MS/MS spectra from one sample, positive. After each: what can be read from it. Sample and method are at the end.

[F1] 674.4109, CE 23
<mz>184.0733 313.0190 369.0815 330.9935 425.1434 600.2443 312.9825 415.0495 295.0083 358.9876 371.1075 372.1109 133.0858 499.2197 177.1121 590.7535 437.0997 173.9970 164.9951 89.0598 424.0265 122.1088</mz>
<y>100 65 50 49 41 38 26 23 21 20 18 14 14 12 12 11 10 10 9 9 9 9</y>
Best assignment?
No annotation. The spectrum may be mixed. RT 290 s.

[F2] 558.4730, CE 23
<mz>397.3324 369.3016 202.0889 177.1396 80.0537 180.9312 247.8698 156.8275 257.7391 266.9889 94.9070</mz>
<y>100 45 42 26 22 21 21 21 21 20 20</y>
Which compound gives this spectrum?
Ion formula probably C32H64NO6+. Much of the strong signal is not assigned to this ion. RT 205 s.

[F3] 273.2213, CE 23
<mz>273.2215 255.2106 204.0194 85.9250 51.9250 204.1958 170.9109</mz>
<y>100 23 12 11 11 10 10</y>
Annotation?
Likely formula C19H28O ([M+H]+, ion C19H29O+). The spectrum may be mixed. RT 176 s.

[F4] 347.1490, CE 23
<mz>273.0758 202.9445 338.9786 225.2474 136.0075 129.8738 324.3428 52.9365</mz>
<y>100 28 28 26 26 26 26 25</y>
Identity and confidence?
Ion formula probably C19H23O6+. Much of the strong signal is not assigned to this ion. RT 236 s.

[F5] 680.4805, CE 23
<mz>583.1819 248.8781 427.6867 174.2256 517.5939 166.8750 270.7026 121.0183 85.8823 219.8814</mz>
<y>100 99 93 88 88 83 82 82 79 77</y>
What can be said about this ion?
Ion formula C42H67NO4P+; adduct and structure open. This ion alone may not settle the call. Much of the strong signal is not assigned to this ion. RT 243 s.

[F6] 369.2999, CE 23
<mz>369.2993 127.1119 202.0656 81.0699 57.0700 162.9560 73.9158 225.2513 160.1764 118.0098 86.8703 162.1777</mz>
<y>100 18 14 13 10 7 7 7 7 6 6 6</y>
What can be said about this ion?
Ion formula probably C22H41O4+. May be an in-source fragment. The spectrum may be mixed. RT 192 s.

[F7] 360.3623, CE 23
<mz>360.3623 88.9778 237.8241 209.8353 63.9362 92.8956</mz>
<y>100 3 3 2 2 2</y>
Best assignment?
Ion formula probably C25H46N+. RT 259 s.

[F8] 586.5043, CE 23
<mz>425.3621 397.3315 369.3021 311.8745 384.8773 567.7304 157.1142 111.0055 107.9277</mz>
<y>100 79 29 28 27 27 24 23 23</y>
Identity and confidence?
Ion formula probably C34H68NO6+. A better scan would help confirm this. RT 188 s.

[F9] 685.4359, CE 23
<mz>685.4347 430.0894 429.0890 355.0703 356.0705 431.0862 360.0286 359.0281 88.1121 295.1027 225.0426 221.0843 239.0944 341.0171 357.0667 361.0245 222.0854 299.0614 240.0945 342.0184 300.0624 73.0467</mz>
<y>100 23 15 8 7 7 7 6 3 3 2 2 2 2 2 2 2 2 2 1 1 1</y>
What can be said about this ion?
Likely siloxane background ion. The spectrum may be mixed. RT 299 s.

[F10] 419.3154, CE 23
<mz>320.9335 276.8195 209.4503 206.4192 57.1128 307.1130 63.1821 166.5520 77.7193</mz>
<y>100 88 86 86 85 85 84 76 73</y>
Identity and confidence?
Ion formula probably C26H43O4+. May be an in-source fragment. Much of the strong signal is not assigned to this ion. RT 248 s.

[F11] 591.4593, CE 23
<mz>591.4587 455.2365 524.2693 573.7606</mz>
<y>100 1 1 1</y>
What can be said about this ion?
Ion formula C34H64NaO6+; adduct and structure open. This ion alone may not settle the call. RT 286 s.

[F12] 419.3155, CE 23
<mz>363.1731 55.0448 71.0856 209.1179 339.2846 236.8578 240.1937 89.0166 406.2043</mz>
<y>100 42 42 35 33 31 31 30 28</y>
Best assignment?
Ion formula probably C26H43O4+. RT 292 s.

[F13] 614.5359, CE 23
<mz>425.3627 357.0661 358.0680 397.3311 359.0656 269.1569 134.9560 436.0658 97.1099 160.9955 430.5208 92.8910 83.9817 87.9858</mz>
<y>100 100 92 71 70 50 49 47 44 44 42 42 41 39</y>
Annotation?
Ion formula probably C36H72NO6+. RT 202 s.

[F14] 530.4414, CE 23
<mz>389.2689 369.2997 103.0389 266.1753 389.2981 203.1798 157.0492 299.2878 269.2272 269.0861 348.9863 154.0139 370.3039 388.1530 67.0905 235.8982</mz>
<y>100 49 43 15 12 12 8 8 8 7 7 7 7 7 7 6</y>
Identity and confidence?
Ion formula probably C30H60NO6+. RT 260 s.
Peak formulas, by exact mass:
369.2997 = C22H41O4+
269.2272 = C20H29+
266.1753 = C15H24NO3+
203.1798 = C15H23+
157.0492 = C7H9O4+
103.0389 = C4H7O3+

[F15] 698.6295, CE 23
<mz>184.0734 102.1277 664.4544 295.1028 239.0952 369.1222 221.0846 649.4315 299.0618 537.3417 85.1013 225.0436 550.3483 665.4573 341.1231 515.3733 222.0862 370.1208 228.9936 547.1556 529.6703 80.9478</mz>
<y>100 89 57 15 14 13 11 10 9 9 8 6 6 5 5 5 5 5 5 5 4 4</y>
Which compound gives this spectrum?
Unknown. RT 292 s.

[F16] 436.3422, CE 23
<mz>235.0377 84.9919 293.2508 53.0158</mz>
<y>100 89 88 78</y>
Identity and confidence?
Ion formula C26H46NO4+; adduct and structure open. RT 293 s.

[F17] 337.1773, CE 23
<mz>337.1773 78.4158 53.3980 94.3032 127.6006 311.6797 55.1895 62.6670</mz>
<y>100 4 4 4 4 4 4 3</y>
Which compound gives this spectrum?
Ion formula C20H26NaO3+; adduct and structure open. This ion alone may not settle the call. RT 185 s.

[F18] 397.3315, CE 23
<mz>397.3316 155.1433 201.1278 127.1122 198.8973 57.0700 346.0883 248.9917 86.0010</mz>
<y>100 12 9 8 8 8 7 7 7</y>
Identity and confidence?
Ion formula probably C24H45O4+. RT 190 s.
Peak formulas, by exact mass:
397.3316 = precursor
201.1278 = C14H17O+
155.1433 = C10H19O+
127.1122 = C8H15O+
57.0700 = C4H9+

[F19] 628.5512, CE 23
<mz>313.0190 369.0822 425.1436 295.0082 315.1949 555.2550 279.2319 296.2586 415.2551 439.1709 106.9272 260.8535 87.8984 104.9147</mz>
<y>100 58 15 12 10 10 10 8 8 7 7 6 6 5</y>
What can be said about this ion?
Ion formula probably C37H74NO6+. A better scan would help confirm this. Much of the strong signal is not assigned to this ion. RT 289 s.

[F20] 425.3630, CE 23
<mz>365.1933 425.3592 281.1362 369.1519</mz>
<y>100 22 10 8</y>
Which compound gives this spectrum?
Ion formula C26H49O4+; adduct and structure open. May be an in-source fragment. The spectrum may be mixed. RT 243 s.

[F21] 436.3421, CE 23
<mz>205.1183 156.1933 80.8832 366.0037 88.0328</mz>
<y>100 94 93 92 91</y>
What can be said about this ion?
Ion formula probably C26H46NO4+. Much of the strong signal is not assigned to this ion. The spectrum may be mixed. RT 243 s.

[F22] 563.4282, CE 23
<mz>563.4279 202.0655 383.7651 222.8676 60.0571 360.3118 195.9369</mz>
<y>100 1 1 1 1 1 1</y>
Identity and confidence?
Ion formula C32H60NaO6+; adduct and structure open. This ion alone may not settle the call. RT 280 s.

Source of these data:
Organism or sample type: Homo sapiens
Mass spectrometer: Thermo Orbitrap Exploris 240
Study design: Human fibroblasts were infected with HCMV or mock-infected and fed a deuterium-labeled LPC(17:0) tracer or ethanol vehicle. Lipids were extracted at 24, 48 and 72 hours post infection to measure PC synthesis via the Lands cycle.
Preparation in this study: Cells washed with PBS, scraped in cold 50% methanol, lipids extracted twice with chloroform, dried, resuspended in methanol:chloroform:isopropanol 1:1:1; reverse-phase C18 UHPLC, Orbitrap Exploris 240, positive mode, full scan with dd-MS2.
Material: cultured fibroblast cells
Time: 72 hours post infection
Strain: HFF-hTERT fibroblasts
Treatment: HCMV infection (TB40/E-GFP)
Project: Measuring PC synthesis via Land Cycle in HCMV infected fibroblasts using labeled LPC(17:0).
